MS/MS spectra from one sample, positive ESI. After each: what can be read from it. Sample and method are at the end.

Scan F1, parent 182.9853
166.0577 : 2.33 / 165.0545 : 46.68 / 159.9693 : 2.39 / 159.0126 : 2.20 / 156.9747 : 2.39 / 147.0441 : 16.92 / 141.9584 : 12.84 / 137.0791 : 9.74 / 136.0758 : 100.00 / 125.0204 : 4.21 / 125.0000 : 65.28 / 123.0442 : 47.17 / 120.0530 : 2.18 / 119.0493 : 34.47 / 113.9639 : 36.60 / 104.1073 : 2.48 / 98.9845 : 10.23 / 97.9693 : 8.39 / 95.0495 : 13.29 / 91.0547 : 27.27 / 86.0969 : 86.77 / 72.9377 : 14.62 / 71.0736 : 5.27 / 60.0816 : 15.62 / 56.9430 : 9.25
Reads as iron adduct ion (FeC5H7N2O2+). Estimated probability 0.93. Elutes at 14 s.

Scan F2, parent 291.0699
291.0701 : 18.85 = C10H12N4NaO5+ (precursor) / 169.9858 : 17.66 / 160.0322 : 4.41 / 159.0277 : 100.00 = C5H4N4NaO+ / 142.9482 : 2.47 / 70.0657 : 5.65 = C4H8N+
[M+Na]+ of C10H12N4O5, probably Inosine, O=c1nc[nH]c2c1ncn2C1OC(CO)C(O)C1O. Estimated probability 0.74. Elutes at 17 s.
Candidates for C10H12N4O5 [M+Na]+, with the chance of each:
Inosine, O=c1nc[nH]c2c1ncn2C1OC(CO)C(O)C1O: 0.74
Allopurinol riboside, OCC1OC(n2ncc3c(O)ncnc32)C(O)C1O: 0.04
not listed: 0.22

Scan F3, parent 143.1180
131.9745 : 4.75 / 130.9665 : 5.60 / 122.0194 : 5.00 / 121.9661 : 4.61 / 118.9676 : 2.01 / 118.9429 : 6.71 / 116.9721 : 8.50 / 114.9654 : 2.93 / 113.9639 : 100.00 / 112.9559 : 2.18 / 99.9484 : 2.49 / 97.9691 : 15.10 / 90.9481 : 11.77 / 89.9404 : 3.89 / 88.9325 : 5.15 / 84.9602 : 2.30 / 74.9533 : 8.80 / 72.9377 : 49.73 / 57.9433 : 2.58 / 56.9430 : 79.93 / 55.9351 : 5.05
Reads as inorganic or metal-containing ion. Estimated probability 0.80. Elutes at 14 s.

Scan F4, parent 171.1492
171.1491 : 85.78 = C9H19N2O+ (precursor) / 156.0932 : 6.05 / 153.1274 : 6.22 / 143.0851 : 5.42 / 135.1170 : 5.25 / 128.0623 : 4.16 / 125.0959 : 4.77 = C8H13O+ / 111.0442 : 6.94 / 109.1012 : 6.42 = C8H13+ / 107.0858 : 7.33 = C8H11+ / 99.0443 : 5.06 / 97.1016 : 11.78 = C7H13+ / 97.0651 : 10.69 = C6H9O+ / 95.0858 : 20.09 = C7H11+ / 94.0607 : 5.30 / 93.0702 : 10.33 = C7H9+ / 93.0578 : 70.75 = C6H7N+• / 92.0499 : 65.64 = C6H6N+ / 91.0546 : 3.00 / 89.0714 : 89.66 = C3H9N2O+ / 84.0447 : 4.90 = C4H6NO+ / 83.0860 : 41.44 = C6H11+ / 83.0497 : 8.59 = C5H7O+ / 81.0704 : 17.20 = C6H9+ / 79.0547 : 9.99 = C6H7+ / 73.0289 : 5.11 / 72.0450 : 100.00 = C3H6NO+ / 71.0860 : 4.70 = C5H11+ / 71.0498 : 13.96 = C4H7O+ / 69.0705 : 44.52 = C5H9+ / 67.0548 : 17.41 = C5H7+ / 65.0392 : 5.61 = C5H5+ / 57.0705 : 11.54 = C4H9+ / 57.0342 : 11.15 = C3H5O+ / 55.0550 : 46.95 = C4H7+ / 55.0186 : 3.02
C9H19N2O+; most likely C9H18N2O as [M+H]+. No structure assigned. Estimated probability 0.81. Elutes at 13 s.
Candidates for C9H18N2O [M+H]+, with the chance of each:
3-Cyclohexyl-1,1-dimethylurea, CN(C)C(=O)NC1CCCCC1: 0.16
not listed: 0.84

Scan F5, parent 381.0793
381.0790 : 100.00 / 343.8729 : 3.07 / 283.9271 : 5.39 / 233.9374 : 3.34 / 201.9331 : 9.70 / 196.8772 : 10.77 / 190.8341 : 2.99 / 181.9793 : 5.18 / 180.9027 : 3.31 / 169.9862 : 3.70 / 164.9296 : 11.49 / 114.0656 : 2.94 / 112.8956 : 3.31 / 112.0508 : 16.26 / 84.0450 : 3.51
Reads as inorganic or metal-containing ion. Estimated probability 0.80. Elutes at 16 s.

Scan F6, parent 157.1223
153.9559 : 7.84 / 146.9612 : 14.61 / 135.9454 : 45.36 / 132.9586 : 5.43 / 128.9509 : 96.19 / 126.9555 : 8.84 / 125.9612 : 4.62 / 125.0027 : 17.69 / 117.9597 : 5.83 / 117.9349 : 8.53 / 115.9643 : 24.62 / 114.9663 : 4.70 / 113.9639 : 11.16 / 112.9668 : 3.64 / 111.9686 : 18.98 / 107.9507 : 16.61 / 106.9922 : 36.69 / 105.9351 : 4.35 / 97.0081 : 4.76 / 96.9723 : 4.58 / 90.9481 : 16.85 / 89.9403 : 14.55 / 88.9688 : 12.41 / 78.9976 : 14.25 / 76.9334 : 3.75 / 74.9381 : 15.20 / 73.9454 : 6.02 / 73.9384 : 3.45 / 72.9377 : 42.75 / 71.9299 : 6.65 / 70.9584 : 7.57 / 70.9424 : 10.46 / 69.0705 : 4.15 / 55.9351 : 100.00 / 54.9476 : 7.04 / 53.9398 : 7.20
Tentative composition C9H17O2+. This scan alone may not settle the call. Some main peaks are unassigned, so the spectrum may be mixed. Elutes at 14 s.

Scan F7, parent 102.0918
102.0917 : 74.46 = C5H12NO+ (precursor) / 100.0761 : 9.35 / 100.0398 : 4.01 / 88.0716 : 3.69 / 87.0683 : 100.00 / 85.0289 : 8.06 / 84.0449 : 2.77 / 83.0496 : 15.99 / 75.0446 : 5.15 / 74.0608 : 3.75 / 73.0291 : 3.03 / 72.0450 : 18.20 = C3H6NO+ / 60.0815 : 4.38 = C3H10N+ / 60.0563 : 4.59 / 60.0451 : 12.05 = C2H6NO+ / 59.0612 : 5.09 / 59.0499 : 15.55 = C3H7O+ / 58.0659 : 6.73 = C3H8N+ / 57.0706 : 9.03 = C4H9+ / 57.0455 : 7.80 / 57.0343 : 6.80 = C3H5O+ / 56.0583 : 3.94 / 56.0502 : 3.38 / 55.0550 : 48.39 = C4H7+ / 55.0186 : 5.00 = C3H3O+ / 53.0394 : 2.52
Tentative composition C5H12NO+. Possibly formed in the source. Estimated probability 0.80. Elutes at 13 s.

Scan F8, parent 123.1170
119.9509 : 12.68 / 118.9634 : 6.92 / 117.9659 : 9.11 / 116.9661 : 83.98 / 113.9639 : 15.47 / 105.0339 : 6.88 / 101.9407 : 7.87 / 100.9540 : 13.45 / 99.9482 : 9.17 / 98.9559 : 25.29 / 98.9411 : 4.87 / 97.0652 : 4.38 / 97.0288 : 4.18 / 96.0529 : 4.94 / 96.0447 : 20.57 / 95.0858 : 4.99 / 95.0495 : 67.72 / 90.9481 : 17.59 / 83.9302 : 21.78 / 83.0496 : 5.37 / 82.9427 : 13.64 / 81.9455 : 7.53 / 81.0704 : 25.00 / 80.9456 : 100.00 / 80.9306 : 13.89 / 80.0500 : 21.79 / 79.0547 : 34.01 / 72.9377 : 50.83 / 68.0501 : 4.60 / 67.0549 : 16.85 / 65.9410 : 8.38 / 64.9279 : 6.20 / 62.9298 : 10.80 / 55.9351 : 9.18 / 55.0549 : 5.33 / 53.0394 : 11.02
The ion is C9H15+. This scan alone may not settle the call. Some main peaks are unassigned, so the spectrum may be mixed. Elutes at 13 s.

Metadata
Source: Mus musculus
Acquired on: Q Exactive
Extract: methanol-water (1:1)
Method: C8 column, positive mode, Q Exactive
Material: heart slices
Latitude and longitude as deposited: 35.19 N, 97.44 W
Project: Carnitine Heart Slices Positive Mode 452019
